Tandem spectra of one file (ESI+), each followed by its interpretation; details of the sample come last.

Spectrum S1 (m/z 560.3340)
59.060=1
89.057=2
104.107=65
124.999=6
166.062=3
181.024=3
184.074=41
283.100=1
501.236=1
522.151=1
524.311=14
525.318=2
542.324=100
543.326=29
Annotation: Likely the lipid LPC 20:4;O (C28H50NO8P, [M+H]+). Observed at 6.3 min.
Peak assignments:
  104.107 C5H14NO+
  124.999 C2H6O4P+
  184.074 C5H15NO4P+
  524.311 C28H47NO6P+ loss of 2 H2O
  542.324 C28H49NO7P+ loss of H2O

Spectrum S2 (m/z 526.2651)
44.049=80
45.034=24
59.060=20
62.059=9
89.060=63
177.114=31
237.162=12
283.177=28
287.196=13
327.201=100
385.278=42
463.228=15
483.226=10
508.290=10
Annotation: Best ion formula, uncertain: C26H40NO10+. Another ion of the same compound would help confirm this. Observed at 6.4 min.
Peak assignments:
  45.034 C2H5O+
  89.060 C4H9O2+
  177.114 C11H15NO+•
  283.177 C15H25NO4+•
  327.201 C14H31O8+

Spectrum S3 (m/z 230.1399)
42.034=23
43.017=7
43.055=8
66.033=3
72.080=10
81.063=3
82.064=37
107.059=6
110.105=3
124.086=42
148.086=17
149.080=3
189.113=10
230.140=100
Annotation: Ion formula C12H16N5+; adduct and structure open. Likely class: Diazines. Observed at 6.4 min.
Peak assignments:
  42.034 C2H4N+
  43.055 C3H7+
  66.033 C4H4N+
  72.080 C4H10N+
  82.064 C5H8N+
  107.059 C6H7N2+
  148.086 C8H10N3+ loss of C4H6N2
  189.113 C10H13N4+ loss of C2H3N
  230.140 precursor

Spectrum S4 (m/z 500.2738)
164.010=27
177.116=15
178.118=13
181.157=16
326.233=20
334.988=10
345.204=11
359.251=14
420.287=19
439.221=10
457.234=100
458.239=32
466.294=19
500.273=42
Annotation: Best ion formula, uncertain: C23H44NNaO7P+. Likely class: Glycerophospholipids. Observed at 6.6 min.
Peak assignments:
  181.157 C10H22NaO+
  326.233 C18H32NO4+
  439.221 C21H37NaO6P+ loss of C2H7NO
  457.234 C21H39NaO7P+ loss of C2H5N
  500.273 precursor

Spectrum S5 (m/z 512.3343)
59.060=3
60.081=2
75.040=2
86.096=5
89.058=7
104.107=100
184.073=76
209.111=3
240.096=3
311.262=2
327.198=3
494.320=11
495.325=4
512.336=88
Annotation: A weak lead: LPC 16:0;O, C24H50NO8P, [M+H]+. Observed at 6.6 min.
Peak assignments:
  86.096 C5H12N+
  104.107 C5H14NO+
  184.073 C5H15NO4P+
  512.336 precursor

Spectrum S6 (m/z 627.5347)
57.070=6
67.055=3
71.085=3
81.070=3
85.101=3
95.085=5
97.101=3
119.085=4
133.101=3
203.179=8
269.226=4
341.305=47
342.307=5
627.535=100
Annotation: Best ion formula, uncertain: C41H71O4+. Observed at 6.9 min.
Peak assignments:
  57.070 C4H9+
  67.055 C5H7+
  71.085 C5H11+
  81.070 C6H9+
  85.101 C6H13+
  95.085 C7H11+
  97.101 C7H13+
  119.085 C9H11+
  133.101 C10H13+
  203.179 C15H23+
  269.226 C20H29+
  341.305 C21H41O3+
  627.535 precursor

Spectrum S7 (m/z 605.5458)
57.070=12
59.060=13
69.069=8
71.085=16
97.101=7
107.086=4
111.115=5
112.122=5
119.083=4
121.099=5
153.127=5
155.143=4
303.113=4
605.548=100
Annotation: Small ions: 107.086 C8H11+, 97.101 C7H13+, 71.085 C5H11+, 59.060 C2H7N2+, 57.070 C4H9+. Observed at 7.0 min.

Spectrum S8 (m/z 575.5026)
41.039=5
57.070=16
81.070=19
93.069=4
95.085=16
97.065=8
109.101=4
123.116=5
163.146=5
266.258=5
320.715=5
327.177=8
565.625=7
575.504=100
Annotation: Best ion formula, uncertain: C37H67O4+. Observed at 7.1 min.
Peak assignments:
  41.039 C3H5+
  57.070 C4H9+
  81.070 C6H9+
  95.085 C7H11+
  97.065 C6H9O+
  109.101 C8H13+
  575.504 precursor

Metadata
Species: Homo sapiens
Mass spectrometer: 6545 Q-TOF LC/MS
Run details: dose: 2 uL injection
Dataset: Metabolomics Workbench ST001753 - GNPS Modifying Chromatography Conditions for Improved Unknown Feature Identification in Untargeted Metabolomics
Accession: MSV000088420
